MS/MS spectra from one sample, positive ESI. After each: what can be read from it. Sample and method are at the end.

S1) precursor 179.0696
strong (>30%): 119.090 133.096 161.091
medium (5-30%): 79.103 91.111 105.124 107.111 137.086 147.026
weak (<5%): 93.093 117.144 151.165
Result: The ion is C10H11O3+. A better scan would help confirm this. Much of the strong signal is not assigned to this ion. It comes off at 621 s.

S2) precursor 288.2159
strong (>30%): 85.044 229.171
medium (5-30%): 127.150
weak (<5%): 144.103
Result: Best ion formula, uncertain: C15H30NO4+. A better scan would help confirm this. Much of the strong signal is not assigned to this ion. It comes off at 624 s.

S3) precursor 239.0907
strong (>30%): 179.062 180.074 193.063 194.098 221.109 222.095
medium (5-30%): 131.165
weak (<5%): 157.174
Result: Best ion formula, uncertain: C12H15O5+. A better scan would help confirm this. Much of the strong signal is not assigned to this ion. It comes off at 624 s.

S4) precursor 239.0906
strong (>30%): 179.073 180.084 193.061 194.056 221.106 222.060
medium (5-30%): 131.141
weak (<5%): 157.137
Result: Best ion formula, uncertain: C12H15O5+. A better scan would help confirm this. Much of the strong signal is not assigned to this ion. It comes off at 620 s.

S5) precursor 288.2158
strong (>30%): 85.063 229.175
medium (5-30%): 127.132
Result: Best ion formula, uncertain: C15H30NO4+. A better scan would help confirm this. Much of the strong signal is not assigned to this ion. It comes off at 623 s.

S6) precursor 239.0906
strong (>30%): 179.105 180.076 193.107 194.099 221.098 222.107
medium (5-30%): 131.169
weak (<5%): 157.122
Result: Best ion formula, uncertain: C12H15O5+. A better scan would help confirm this. Much of the strong signal is not assigned to this ion. It comes off at 623 s.

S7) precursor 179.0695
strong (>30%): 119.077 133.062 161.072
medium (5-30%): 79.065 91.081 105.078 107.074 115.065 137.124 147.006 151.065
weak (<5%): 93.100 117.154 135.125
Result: The ion is C10H11O3+. A better scan would help confirm this. Much of the strong signal is not assigned to this ion. It comes off at 623 s.

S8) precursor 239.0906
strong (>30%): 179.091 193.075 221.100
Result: Best ion formula, uncertain: C12H15O5+. A better scan would help confirm this. Much of the strong signal is not assigned to this ion. It comes off at 621 s.

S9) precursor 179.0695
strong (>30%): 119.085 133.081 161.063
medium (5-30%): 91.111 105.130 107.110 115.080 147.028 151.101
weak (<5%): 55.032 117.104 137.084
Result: The ion is C10H11O3+. A better scan would help confirm this. Much of the strong signal is not assigned to this ion. It comes off at 620 s.

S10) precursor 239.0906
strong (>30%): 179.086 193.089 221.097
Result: Best ion formula, uncertain: C12H15O5+. A better scan would help confirm this. Much of the strong signal is not assigned to this ion. It comes off at 623 s.

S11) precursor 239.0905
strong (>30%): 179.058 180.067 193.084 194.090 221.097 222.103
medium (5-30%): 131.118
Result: Best ion formula, uncertain: C12H15O5+. A better scan would help confirm this. Much of the strong signal is not assigned to this ion. It comes off at 622 s.

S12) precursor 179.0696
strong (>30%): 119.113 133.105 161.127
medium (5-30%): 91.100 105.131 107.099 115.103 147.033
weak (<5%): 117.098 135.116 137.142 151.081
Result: The ion is C10H11O3+. A better scan would help confirm this. Much of the strong signal is not assigned to this ion. It comes off at 619 s.

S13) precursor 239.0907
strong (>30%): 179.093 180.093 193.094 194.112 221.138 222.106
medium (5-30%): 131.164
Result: Best ion formula, uncertain: C12H15O5+. A better scan would help confirm this. Much of the strong signal is not assigned to this ion. It comes off at 619 s.

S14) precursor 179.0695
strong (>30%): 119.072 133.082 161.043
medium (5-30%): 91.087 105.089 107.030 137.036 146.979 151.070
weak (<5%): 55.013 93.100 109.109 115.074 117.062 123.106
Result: Best ion formula, uncertain: C10H11O3+. A better scan would help confirm this. Much of the strong signal is not assigned to this ion. It comes off at 622 s.

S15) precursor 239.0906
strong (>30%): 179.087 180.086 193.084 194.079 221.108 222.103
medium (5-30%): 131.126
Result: Best ion formula, uncertain: C12H15O5+. A better scan would help confirm this. Much of the strong signal is not assigned to this ion. It comes off at 621 s.

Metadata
Organism: Homo sapiens
Mass spectrometer: LTQ Orbitrap Velos (Thermo Scientific)
Preparation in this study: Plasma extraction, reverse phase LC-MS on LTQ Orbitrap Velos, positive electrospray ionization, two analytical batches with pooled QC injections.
Sample metadata: material: maternal plasma
Data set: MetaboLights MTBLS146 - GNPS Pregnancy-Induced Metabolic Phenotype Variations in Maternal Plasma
